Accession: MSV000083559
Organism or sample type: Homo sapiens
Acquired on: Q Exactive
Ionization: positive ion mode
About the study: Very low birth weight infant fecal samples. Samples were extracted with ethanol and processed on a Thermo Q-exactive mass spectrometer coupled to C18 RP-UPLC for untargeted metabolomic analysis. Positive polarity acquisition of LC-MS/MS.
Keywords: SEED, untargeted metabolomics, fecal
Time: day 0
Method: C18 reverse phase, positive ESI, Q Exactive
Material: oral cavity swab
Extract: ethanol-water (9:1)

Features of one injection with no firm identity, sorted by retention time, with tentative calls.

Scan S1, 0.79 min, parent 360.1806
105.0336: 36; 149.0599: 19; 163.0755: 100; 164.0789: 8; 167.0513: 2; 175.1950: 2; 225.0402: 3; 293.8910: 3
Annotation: [M+NH4]+ of C20H22O5; best candidate, uncertain: Di(propylene glycol) dibenzoate, CC(COCC(C)OC(=O)c1ccccc1)OC(=O)c1ccccc1.
Chance of each structure for C20H22O5 [M+NH4]+: Di(propylene glycol) dibenzoate, CC(COCC(C)OC(=O)c1ccccc1)OC(=O)c1ccccc1: 62% | 2-(2-benzoyloxypropoxy)propyl benzoate, CC(COC(=O)c1ccccc1)OCC(C)OC(=O)c1ccccc1: 14% | 2-(1-benzoyloxypropan-2-yloxy)propyl benzoate, CC(COC(=O)c1ccccc1)OC(C)COC(=O)c1ccccc1: 6% | 3-(3-benzoyloxypropoxy)propyl benzoate, O=C(OCCCOCCCOC(=O)c1ccccc1)c1ccccc1: 4% | none of these: 14%
Fragment ions: 105.0336 = C7H5O+ | 149.0599 = C9H9O2+ | 163.0755 = C10H11O2+ (C10H15NO3 lost)

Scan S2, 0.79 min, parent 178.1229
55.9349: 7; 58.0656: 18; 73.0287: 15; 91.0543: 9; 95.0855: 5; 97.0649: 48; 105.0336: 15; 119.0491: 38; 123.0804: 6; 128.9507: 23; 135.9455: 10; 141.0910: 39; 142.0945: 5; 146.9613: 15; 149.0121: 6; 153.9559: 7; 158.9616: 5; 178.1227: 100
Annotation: [M]+ of C11H16NO; best candidate, uncertain: trimethyl(phenacyl)azanium, C[N+](C)(C)CC(=O)c1ccccc1.
Chance of each structure for C11H16NO [M]+: trimethyl(phenacyl)azanium, C[N+](C)(C)CC(=O)c1ccccc1: 66% | none of these: 34%
Fragment ions: 58.0656 = C3H8N+ (C8H8O lost) | 91.0543 = C7H7+ (C4H9NO lost) | 95.0855 = C7H11+ (C4H5NO lost) | 97.0649 = C6H9O+ (C5H7N lost) | 105.0336 = C7H5O+ (C4H11N lost) | 119.0491 = C8H7O+ (C3H9N lost) | 123.0804 = C8H11O+ (C3H5N lost) | 178.1227 = C11H16NO+ (precursor)

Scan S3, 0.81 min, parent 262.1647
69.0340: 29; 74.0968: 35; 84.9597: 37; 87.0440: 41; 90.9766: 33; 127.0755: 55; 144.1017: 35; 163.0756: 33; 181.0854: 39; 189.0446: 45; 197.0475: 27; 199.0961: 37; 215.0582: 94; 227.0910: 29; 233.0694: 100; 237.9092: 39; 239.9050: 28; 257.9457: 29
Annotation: Ion formula C12H24NO5+; adduct and structure open. A better scan would help confirm this.

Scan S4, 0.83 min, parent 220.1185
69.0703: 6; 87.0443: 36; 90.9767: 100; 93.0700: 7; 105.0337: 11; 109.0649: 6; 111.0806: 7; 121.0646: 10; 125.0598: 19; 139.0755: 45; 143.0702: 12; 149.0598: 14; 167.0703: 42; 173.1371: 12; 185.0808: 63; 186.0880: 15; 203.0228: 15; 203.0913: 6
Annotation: C9H18NO5+; most likely C9H14O5 as [M+NH4]+. No structure assigned.
Fragment ions: 69.0703 = C5H9+ (C4H9NO5 lost) | 87.0443 = C4H7O2+ (C5H11NO3 lost) | 93.0700 = C7H9+ (C2H9NO5 lost) | 105.0337 = C7H5O+ (C2H13NO4 lost) | 109.0649 = C7H9O+ (C2H9NO4 lost) | 111.0806 = C7H11O+ (C2H7NO4 lost) | 121.0646 = C8H9O+ (CH9NO4 lost) | 125.0598 = C7H9O2+ (C2H9NO3 lost) | 139.0755 = C8H11O2+ (CH7NO3 lost) | 143.0702 = C7H11O3+ (C2H7NO2 lost) | 149.0598 = C9H9O2+ (H9NO3 lost) | 167.0703 = C9H11O3+ (2 H2O + NH3 lost) | 185.0808 = C9H13O4+ (H2O + NH3 lost) | 203.0913 = C9H15O5+ (NH3 lost)

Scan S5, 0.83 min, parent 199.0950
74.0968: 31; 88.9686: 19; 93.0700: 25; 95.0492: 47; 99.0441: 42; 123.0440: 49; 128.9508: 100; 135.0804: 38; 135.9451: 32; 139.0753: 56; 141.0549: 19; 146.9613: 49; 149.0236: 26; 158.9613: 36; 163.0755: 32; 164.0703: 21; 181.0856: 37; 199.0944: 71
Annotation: Mass differences fit H2O to 181.0856. By mass alone: 141.0549 C7H9O3+, 135.0804 C9H11O+, 99.0441 C5H7O2+, 95.0492 C6H7O+, 93.0700 C7H9+.

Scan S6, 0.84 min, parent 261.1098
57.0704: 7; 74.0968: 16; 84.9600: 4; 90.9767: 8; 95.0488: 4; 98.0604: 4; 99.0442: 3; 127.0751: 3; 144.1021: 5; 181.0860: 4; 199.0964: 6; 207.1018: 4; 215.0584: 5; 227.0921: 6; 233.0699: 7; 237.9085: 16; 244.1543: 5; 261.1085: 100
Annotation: Tentative composition C13H18NaO4+. Another ion of the same compound would help confirm this.

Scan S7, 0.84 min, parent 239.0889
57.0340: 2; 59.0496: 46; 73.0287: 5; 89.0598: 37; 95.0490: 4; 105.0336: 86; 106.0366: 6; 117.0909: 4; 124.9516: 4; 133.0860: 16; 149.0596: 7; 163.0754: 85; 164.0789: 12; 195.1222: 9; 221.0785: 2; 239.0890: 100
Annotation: Tentative composition C10H16NaO5+. A better scan would help confirm this.
Fragment ions: 59.0496 = C3H7O+ (C7H9NaO4 lost) | 73.0287 = C3H5O2+ (C7H11NaO3 lost) | 89.0598 = C4H9O2+ (C6H7NaO3 lost) | 95.0490 = C6H7O+ (C4H9NaO4 lost) | 105.0336 = C7H5O+ (C3H11NaO4 lost) | 117.0909 = C6H13O2+ (C4H3NaO3 lost) | 133.0860 = C6H13O3+ (C4H3NaO2 lost) | 149.0596 = C9H9O2+ (CH7NaO3 lost) | 163.0754 = C10H11O2+ (H5NaO3 lost) | 239.0890 = C10H16NaO5+ (precursor)

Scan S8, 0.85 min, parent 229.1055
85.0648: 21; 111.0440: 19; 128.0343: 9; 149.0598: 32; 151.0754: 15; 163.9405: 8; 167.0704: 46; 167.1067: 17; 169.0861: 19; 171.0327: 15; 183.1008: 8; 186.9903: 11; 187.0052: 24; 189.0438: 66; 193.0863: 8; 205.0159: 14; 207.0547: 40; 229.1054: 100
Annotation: Tentative composition C9H18NaO5+. A better scan would help confirm this.

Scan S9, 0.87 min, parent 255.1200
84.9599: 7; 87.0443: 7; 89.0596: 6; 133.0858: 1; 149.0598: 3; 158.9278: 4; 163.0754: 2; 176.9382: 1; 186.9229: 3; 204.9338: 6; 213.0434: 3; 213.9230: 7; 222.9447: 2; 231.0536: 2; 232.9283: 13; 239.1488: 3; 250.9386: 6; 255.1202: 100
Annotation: Tentative composition C11H20NaO5+. A better scan would help confirm this.

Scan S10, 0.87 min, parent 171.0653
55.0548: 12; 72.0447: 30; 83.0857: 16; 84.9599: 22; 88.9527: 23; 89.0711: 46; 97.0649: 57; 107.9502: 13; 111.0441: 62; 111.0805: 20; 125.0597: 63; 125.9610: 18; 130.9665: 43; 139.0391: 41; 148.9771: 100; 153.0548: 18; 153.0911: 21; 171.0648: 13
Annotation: C8H11O4+; most likely C8H10O4 as [M+H]+. No structure assigned.

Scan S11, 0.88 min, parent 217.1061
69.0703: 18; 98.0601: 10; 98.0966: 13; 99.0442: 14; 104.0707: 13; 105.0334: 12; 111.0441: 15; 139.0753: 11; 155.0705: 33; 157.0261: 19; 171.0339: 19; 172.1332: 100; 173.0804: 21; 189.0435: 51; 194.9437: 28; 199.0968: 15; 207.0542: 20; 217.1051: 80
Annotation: Tentative composition C9H14N4NaO+. A better scan would help confirm this.

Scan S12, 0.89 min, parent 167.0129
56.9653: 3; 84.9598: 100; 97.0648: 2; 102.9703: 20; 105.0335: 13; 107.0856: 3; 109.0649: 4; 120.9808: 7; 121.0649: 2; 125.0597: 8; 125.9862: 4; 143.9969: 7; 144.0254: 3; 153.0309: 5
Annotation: Likely inorganic or metal-containing ion.

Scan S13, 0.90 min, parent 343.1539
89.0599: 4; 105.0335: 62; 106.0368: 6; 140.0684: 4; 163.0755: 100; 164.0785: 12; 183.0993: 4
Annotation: [M+H]+ of C20H22O5; best candidate, uncertain: Di(propylene glycol) dibenzoate, CC(COCC(C)OC(=O)c1ccccc1)OC(=O)c1ccccc1.
Chance of each structure for C20H22O5 [M+H]+: Di(propylene glycol) dibenzoate, CC(COCC(C)OC(=O)c1ccccc1)OC(=O)c1ccccc1: 61% | 2-(2-benzoyloxypropoxy)propyl benzoate, CC(COC(=O)c1ccccc1)OCC(C)OC(=O)c1ccccc1: 11% | 3-(3-benzoyloxypropoxy)propyl benzoate, O=C(OCCCOCCCOC(=O)c1ccccc1)c1ccccc1: 10% | 2-(1-benzoyloxypropan-2-yloxy)propyl benzoate, CC(COC(=O)c1ccccc1)OC(C)COC(=O)c1ccccc1: 9% | none of these: 9%
Fragment ions: 105.0335 = C7H5O+ | 163.0755 = C10H11O2+ (C10H12O3 lost)

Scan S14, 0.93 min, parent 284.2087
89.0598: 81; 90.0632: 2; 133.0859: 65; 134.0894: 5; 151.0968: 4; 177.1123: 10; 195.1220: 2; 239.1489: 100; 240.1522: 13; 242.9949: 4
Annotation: [M+NH4]+ of C12H26O6; best candidate, uncertain: 3,6,9,12,15-Pentaoxaheptadecan-1-ol, CCOCCOCCOCCOCCOCCO. Class: Organooxygen compounds.
Chance of each structure for C12H26O6 [M+NH4]+: 3,6,9,12,15-Pentaoxaheptadecan-1-ol, CCOCCOCCOCCOCCOCCO: 55% | none of these: 45%
Fragment ions: 89.0598 = C4H9O2+ (C8H21NO4 lost) | 133.0859 = C6H13O3+ (C6H17NO3 lost) | 151.0968 = C6H15O4+ (C6H15NO2 lost) | 239.1489 = C10H23O6+ (C2H7N lost)

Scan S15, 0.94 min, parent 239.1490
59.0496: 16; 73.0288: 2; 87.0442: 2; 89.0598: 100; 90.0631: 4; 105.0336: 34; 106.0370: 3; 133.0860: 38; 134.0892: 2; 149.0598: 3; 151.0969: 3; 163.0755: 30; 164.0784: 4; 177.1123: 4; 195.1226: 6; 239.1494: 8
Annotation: Likely pentaethylene glycol, OCCOCCOCCOCCOCCO or a close isomer (C10H22O6, [M+H]+).
Chance of each structure for C10H22O6 [M+H]+: pentaethylene glycol, OCCOCCOCCOCCOCCO: 45% | none of these: 55%
Fragment ions: 59.0496 = C3H7O+ (C7H16O5 lost) | 89.0598 = C4H9O2+ (C6H14O4 lost) | 105.0336 = C7H5O+ (C3H18O5 lost) | 133.0860 = C6H13O3+ (C4H10O3 lost) | 195.1226 = C8H19O5+ (C2H4O lost) | 239.1494 = C10H23O6+ (precursor)

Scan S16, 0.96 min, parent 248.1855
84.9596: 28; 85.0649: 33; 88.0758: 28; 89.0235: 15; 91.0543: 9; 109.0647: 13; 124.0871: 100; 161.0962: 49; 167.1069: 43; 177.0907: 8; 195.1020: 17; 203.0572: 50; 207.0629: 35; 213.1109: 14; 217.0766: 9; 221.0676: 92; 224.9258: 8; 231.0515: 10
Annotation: Tentative composition C12H26NO4+. A better scan would help confirm this. Much of the strong signal is not assigned to this ion.

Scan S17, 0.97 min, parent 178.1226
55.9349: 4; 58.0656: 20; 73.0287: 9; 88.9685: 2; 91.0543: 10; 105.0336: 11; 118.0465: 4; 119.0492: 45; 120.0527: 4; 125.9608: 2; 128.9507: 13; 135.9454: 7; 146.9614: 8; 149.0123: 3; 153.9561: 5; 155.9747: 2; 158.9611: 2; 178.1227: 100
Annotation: C11H16NO+; most likely C11H16NO as [M]+. No structure assigned.
Chance of each structure for C11H16NO [M]+: trimethyl(phenacyl)azanium, C[N+](C)(C)CC(=O)c1ccccc1: 52% | none of these: 48%
Fragment ions: 58.0656 = C3H8N+ (C8H8O lost) | 91.0543 = C7H7+ (C4H9NO lost) | 105.0336 = C7H5O+ (C4H11N lost) | 119.0492 = C8H7O+ (C3H9N lost) | 178.1227 = C11H16NO+ (precursor)

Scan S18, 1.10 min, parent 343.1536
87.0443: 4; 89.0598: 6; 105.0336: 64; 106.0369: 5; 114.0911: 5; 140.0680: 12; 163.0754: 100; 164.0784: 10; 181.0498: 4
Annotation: [M+H]+ of C20H22O5; best candidate, uncertain: Di(propylene glycol) dibenzoate, CC(COCC(C)OC(=O)c1ccccc1)OC(=O)c1ccccc1.
Chance of each structure for C20H22O5 [M+H]+: Di(propylene glycol) dibenzoate, CC(COCC(C)OC(=O)c1ccccc1)OC(=O)c1ccccc1: 60% | 2-(2-benzoyloxypropoxy)propyl benzoate, CC(COC(=O)c1ccccc1)OCC(C)OC(=O)c1ccccc1: 11% | 3-(3-benzoyloxypropoxy)propyl benzoate, O=C(OCCCOCCCOC(=O)c1ccccc1)c1ccccc1: 10% | 2-(1-benzoyloxypropan-2-yloxy)propyl benzoate, CC(COC(=O)c1ccccc1)OC(C)COC(=O)c1ccccc1: 9% | none of these: 10%
Fragment ions: 87.0443 = C4H7O2+ | 105.0336 = C7H5O+ | 163.0754 = C10H11O2+ (C10H12O3 lost)

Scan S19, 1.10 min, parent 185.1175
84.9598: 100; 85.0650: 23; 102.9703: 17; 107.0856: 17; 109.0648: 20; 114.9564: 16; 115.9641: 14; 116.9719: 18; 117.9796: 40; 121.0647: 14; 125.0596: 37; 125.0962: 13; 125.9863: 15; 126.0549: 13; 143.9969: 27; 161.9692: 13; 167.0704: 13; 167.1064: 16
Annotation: C10H17O3+; most likely C10H16O3 as [M+H]+. No structure assigned. Much of the strong signal is not assigned to this ion.

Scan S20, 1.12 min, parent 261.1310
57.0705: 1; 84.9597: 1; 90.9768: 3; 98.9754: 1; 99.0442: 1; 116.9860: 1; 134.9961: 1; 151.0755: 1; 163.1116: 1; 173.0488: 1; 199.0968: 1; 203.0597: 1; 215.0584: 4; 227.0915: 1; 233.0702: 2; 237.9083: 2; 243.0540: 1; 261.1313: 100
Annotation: By mass alone: 57.0705 C4H9+.

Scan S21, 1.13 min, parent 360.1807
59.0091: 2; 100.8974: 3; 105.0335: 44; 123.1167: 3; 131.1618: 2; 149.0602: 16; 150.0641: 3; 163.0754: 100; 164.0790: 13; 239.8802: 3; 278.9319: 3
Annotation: [M+NH4]+ of C20H22O5; best candidate, uncertain: Di(propylene glycol) dibenzoate, CC(COCC(C)OC(=O)c1ccccc1)OC(=O)c1ccccc1.
Chance of each structure for C20H22O5 [M+NH4]+: Di(propylene glycol) dibenzoate, CC(COCC(C)OC(=O)c1ccccc1)OC(=O)c1ccccc1: 62% | 2-(2-benzoyloxypropoxy)propyl benzoate, CC(COC(=O)c1ccccc1)OCC(C)OC(=O)c1ccccc1: 14% | 2-(1-benzoyloxypropan-2-yloxy)propyl benzoate, CC(COC(=O)c1ccccc1)OC(C)COC(=O)c1ccccc1: 6% | 3-(3-benzoyloxypropoxy)propyl benzoate, O=C(OCCCOCCCOC(=O)c1ccccc1)c1ccccc1: 4% | none of these: 14%
Fragment ions: 105.0335 = C7H5O+ | 149.0602 = C9H9O2+ | 163.0754 = C10H11O2+ (C10H15NO3 lost)

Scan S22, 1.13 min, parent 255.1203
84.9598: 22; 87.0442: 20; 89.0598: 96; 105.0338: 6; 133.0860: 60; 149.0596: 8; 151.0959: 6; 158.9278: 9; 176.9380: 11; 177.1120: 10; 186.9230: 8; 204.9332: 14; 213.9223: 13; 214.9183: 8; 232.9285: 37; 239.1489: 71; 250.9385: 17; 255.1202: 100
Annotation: C11H20NaO5+; most likely C11H20O5 as [M+Na]+. No structure assigned. A better scan would help confirm this.
Fragment ions: 87.0442 = C4H7O2+ (C7H13NaO3 lost) | 89.0598 = C4H9O2+ (C7H11NaO3 lost) | 105.0338 = C7H5O+ (C4H15NaO4 lost) | 133.0860 = C6H13O3+ (C5H7NaO2 lost) | 149.0596 = C9H9O2+ (C2H11NaO3 lost) | 151.0959 = C6H15O4+ (C5H5NaO lost) | 177.1120 = C8H17O4+ (C3H3NaO lost) | 255.1202 = C11H20NaO5+ (precursor)

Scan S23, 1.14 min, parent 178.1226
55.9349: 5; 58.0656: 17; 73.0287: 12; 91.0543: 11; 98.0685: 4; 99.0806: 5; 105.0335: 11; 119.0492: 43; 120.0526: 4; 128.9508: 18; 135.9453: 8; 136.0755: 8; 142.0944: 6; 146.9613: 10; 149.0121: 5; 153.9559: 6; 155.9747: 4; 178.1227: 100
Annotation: C11H16NO+; most likely C11H16NO as [M]+. No structure assigned.
Chance of each structure for C11H16NO [M]+: trimethyl(phenacyl)azanium, C[N+](C)(C)CC(=O)c1ccccc1: 51% | none of these: 49%
Fragment ions: 58.0656 = C3H8N+ (C8H8O lost) | 91.0543 = C7H7+ (C4H9NO lost) | 99.0806 = C6H11O+ (C5H5N lost) | 105.0335 = C7H5O+ (C4H11N lost) | 119.0492 = C8H7O+ (C3H9N lost) | 136.0755 = C8H10NO+ (C3H6 lost) | 178.1227 = C11H16NO+ (precursor)

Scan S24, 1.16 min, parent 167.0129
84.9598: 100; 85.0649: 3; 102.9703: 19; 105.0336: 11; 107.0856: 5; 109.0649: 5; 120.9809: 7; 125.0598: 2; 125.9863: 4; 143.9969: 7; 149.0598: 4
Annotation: Likely inorganic or metal-containing ion.

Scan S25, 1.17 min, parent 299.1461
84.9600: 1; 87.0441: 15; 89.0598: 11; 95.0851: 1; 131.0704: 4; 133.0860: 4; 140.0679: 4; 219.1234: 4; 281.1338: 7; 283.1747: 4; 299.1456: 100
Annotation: Formula candidates: C10H23N2O8+ 0.45. By mass alone: 133.0860 C6H13O3+, 131.0704 C6H11O3+, 95.0851 C7H11+, 89.0598 C4H9O2+, 87.0441 C4H7O2+.
